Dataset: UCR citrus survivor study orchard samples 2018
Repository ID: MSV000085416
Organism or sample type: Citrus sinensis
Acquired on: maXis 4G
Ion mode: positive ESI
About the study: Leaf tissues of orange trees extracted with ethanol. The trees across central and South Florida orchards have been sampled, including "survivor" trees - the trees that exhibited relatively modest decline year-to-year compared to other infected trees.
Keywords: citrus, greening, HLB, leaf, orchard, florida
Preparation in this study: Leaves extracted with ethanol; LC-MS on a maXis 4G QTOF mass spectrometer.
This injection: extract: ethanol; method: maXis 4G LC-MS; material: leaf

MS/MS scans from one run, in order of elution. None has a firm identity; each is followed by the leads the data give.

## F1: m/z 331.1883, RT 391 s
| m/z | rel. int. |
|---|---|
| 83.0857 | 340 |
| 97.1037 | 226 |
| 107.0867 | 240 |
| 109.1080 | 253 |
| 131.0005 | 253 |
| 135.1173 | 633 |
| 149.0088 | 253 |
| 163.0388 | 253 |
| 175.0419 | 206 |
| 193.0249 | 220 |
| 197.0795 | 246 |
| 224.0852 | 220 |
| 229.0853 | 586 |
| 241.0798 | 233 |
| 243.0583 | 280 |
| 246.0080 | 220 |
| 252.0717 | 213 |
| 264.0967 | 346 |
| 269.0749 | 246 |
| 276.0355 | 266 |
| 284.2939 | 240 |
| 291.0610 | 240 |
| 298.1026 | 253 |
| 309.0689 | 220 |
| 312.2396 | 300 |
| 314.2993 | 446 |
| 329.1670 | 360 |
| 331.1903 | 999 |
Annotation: Low-mass fragments fit 135.1173 C10H15+, 83.0857 C6H11+. No confident formula. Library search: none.

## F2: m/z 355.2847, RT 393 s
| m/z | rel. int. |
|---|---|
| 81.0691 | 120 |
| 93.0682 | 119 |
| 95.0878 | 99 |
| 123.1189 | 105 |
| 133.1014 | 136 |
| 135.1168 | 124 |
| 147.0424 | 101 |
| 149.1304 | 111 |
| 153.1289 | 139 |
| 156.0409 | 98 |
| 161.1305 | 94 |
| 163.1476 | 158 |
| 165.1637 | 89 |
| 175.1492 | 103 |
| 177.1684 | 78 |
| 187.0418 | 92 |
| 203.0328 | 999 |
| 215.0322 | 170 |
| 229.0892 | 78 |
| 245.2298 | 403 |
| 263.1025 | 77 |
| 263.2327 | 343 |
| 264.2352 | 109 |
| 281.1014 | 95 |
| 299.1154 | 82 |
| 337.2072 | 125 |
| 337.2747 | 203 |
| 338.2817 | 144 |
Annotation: The ion is C21H39O4+. Some main peaks are unassigned, so the spectrum may be mixed.

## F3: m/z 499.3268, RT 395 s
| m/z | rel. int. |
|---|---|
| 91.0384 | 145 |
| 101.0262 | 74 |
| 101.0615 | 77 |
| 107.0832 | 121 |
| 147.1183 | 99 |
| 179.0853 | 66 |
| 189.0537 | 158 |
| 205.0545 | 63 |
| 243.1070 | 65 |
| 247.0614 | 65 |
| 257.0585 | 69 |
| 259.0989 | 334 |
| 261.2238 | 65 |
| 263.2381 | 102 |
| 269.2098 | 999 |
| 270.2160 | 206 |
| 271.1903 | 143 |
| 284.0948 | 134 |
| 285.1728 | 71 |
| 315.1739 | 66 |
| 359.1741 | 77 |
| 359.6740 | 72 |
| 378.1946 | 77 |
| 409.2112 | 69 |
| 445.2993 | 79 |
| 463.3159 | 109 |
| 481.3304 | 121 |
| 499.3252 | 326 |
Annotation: Tentative composition C27H47O8+. This scan alone may not settle the call.

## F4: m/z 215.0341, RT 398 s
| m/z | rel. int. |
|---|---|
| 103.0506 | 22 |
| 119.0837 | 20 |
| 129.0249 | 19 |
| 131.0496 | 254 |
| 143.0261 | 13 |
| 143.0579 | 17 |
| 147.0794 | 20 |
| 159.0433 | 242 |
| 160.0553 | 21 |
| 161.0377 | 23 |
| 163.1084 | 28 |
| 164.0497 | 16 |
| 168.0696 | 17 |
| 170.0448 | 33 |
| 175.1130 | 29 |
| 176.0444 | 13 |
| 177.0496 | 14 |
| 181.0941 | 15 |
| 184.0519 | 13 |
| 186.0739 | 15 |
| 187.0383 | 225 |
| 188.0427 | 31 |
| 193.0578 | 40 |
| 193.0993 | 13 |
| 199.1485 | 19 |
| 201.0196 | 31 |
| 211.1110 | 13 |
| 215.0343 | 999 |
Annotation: Tentative composition C12H7O4+. This scan alone may not settle the call. Confidence 0.89.
Structure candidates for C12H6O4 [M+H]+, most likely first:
  dibenzo[1,4]dioxine-2,3-dione, O=c1cc2oc3ccccc3oc-2cc1=O 17%
  benzo[h][1,4]benzodioxine-2,3-dione, O=c1oc2ccc3ccccc3c2oc1=O 9%
  4,7-dihydroxyacenaphthylene-1,2-dione, O=C1C(=O)c2cc(O)cc3cc(O)cc1c23 3%
  other 71%
Annotated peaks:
  215.0343 = C12H7O4+ precursor
  187.0383 = C11H7O3+ (loss of CO)
  159.0433 = C10H7O2+ (loss of C2O2)
  131.0496 = C9H7O+ (loss of C3O3)

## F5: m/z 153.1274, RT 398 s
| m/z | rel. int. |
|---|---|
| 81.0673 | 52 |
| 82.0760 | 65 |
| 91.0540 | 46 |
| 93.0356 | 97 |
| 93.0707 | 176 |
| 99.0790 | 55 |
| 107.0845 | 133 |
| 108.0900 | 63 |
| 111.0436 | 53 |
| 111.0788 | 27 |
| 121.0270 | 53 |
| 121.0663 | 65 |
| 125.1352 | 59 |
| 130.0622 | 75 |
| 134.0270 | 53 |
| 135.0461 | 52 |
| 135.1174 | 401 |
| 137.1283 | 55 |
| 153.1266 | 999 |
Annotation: The ion is C10H17O+.

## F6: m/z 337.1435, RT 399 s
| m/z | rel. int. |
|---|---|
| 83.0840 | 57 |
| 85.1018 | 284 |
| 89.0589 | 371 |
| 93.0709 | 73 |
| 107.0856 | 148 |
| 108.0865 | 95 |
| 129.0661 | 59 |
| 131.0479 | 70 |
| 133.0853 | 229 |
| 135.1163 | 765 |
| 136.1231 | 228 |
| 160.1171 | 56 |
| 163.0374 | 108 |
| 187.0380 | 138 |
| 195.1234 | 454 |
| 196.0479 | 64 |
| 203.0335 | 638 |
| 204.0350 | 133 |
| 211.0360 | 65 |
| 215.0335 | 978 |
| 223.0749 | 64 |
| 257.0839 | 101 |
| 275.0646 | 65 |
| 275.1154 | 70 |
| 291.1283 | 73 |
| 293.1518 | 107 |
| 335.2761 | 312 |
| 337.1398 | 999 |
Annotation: Low-mass fragments fit 135.1163 C10H15+, 129.0661 C5H9N2O2+, 107.0856 C8H11+, 85.1018 C6H13+. No confident formula. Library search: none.

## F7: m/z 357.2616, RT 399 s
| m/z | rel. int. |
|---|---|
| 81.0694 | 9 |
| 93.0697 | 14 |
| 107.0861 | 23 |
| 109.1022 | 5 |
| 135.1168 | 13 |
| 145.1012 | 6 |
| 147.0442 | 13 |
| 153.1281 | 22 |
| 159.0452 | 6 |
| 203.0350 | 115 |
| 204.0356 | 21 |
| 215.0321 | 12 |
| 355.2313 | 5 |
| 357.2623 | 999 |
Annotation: Tentative composition C18H38NaO5+. Another ion of the same compound would help confirm this.

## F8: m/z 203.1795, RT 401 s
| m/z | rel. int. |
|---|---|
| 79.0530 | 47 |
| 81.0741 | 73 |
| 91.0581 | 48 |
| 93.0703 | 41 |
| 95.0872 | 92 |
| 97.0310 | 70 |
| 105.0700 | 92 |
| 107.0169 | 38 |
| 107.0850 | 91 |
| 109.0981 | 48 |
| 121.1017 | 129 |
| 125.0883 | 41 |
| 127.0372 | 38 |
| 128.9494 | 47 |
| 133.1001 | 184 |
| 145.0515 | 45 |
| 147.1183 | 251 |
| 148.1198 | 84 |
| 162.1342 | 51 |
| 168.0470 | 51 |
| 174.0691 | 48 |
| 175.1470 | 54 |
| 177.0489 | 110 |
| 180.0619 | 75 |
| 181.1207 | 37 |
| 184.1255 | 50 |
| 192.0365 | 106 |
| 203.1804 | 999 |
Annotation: The ion is C15H23+.

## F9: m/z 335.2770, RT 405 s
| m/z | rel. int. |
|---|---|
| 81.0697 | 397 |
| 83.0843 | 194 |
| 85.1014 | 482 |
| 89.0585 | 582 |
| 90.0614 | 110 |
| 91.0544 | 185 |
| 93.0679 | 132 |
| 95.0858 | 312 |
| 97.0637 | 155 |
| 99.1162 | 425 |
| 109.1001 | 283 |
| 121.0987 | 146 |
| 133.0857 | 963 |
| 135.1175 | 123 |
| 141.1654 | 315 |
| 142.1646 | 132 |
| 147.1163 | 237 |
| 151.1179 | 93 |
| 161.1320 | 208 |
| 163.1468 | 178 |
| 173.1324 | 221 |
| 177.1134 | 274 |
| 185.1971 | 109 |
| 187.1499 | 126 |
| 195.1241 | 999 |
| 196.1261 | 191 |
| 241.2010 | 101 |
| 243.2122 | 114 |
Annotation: Low-mass fragments fit 161.1320 C12H17+, 147.1163 C11H15+, 133.0857 C6H13O3+, 99.1162 C7H15+, 95.0858 C7H11+, 91.0544 C7H7+, 85.1014 C6H13+, 81.0697 C6H9+. Possible markers: 133.0857 (polyethylene glycol unit), 91.0544 (benzyl or tropylium). No confident formula. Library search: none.

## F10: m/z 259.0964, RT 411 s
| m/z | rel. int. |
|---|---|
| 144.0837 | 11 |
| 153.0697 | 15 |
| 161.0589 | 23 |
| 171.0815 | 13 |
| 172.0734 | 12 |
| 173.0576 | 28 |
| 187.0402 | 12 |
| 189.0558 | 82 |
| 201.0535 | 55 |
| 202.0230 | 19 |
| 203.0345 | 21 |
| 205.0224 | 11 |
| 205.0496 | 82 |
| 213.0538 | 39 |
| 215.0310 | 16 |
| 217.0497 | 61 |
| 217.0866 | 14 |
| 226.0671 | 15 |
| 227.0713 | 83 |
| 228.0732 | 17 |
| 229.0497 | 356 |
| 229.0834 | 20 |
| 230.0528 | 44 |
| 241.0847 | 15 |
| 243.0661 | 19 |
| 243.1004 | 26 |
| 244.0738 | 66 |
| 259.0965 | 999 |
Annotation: C15H15O4+; most likely C15H14O4 as [M+H]+. No structure assigned. Likely class: Coumarins and derivatives. Confidence 0.90.
Structure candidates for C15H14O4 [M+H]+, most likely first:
  Xanthoxyletin, COc1c2c(cc3oc(=O)ccc13)OC(C)(C)C=C2 24%
  5-Methoxyseselin, COc1cc2c(c3oc(=O)ccc13)C=CC(C)(C)O2 7%
  other 69%
Annotated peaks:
  259.0965 = C15H15O4+ precursor
  244.0738 = C14H12O4+•
  229.0497 = C13H9O4+ (loss of C2H6)
  217.0866 = C13H13O3+ (loss of C2H2O)
  217.0497 = C12H9O4+ (loss of C3H6)
  213.0538 = C13H9O3+ (loss of C2H6O)
  205.0496 = C11H9O4+ (loss of C4H6)
  203.0345 = C11H7O4+ (loss of C4H8)
  161.0589 = C10H9O2+ (loss of C5H6O2)
  153.0697 = C12H9+

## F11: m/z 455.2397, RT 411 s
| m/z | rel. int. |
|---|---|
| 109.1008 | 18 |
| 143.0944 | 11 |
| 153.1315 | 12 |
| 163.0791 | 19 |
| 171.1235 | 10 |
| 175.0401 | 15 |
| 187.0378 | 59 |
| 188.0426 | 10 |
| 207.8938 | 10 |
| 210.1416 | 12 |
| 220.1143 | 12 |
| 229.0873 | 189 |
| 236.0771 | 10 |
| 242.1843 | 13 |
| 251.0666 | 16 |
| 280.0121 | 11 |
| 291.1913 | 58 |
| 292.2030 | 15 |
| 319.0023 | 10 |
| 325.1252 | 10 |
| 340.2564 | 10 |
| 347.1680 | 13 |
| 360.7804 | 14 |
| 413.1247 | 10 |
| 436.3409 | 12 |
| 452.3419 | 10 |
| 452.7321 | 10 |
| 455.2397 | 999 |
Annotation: The ion is C25H36NaO6+. This scan alone may not settle the call.

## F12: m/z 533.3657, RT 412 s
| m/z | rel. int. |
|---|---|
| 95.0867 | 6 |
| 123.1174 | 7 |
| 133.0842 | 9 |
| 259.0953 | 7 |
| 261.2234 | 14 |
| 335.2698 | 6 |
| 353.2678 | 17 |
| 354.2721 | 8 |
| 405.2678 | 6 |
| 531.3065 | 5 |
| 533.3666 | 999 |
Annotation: Tentative composition C26H54NaO9+. Another ion of the same compound would help confirm this.

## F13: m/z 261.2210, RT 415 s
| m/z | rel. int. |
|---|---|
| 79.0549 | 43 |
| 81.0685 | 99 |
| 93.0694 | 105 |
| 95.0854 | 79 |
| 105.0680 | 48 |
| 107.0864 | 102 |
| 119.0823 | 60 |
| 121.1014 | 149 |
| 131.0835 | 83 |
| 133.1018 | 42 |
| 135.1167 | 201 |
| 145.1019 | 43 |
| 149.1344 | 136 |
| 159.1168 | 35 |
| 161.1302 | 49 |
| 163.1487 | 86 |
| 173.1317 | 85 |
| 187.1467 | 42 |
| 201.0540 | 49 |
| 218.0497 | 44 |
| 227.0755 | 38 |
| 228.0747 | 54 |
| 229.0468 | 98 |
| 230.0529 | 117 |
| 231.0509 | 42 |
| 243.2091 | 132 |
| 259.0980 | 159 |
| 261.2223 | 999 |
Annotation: The ion is C18H29O+. This scan alone may not settle the call.

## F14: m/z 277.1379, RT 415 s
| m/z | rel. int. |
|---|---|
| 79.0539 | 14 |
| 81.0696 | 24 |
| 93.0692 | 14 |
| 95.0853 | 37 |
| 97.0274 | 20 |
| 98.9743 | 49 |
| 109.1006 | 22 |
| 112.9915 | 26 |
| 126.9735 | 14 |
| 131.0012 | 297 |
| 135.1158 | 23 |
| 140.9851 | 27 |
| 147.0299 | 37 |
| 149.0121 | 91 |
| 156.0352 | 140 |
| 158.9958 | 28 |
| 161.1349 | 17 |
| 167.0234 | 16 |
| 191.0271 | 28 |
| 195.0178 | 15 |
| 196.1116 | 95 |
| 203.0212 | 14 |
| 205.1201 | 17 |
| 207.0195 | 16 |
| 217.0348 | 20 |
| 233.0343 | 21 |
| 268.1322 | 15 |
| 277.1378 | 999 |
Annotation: Low-mass fragments fit 109.1006 C8H13+, 95.0853 C7H11+, 81.0696 C6H9+. No confident formula. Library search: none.

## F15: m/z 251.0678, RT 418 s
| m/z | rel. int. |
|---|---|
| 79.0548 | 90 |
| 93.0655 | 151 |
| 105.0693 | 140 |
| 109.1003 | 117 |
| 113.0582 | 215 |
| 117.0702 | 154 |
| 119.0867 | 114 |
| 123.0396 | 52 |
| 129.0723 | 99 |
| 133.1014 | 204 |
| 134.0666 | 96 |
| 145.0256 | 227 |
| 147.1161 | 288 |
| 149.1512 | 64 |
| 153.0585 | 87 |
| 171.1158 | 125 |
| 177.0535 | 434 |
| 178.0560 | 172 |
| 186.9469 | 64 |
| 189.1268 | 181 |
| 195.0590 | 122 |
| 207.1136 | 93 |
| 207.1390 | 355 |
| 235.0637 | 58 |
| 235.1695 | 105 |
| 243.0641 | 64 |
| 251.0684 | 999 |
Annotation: Low-mass fragments fit 117.0702 C9H9+, 105.0693 C8H9+, 79.0548 C6H7+. No confident formula. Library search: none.
